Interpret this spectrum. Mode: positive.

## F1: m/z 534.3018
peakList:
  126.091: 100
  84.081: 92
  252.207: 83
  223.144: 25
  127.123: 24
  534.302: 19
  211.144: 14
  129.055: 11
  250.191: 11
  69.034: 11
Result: Formula candidates: C24H44N3O10+ (score 0.31, explains 97%). Small ions: 127.123 C7H15N2+, 84.081 C5H10N+, 69.034 C4H5O+. Often a marker: 84.081 (lysine or pipecolate immonium); isomers are possible. RT 0.5 min.

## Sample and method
Sample origin: Homo sapiens
MS platform: Q Exactive
Study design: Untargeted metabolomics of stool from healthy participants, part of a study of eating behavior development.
Extract: ethanol-water (9:1)
Method: C18 RP-UHPLC, Q Exactive, positive mode
Clinical group: healthy
Material: stool
Dataset: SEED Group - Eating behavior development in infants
Tags: Metabolomics
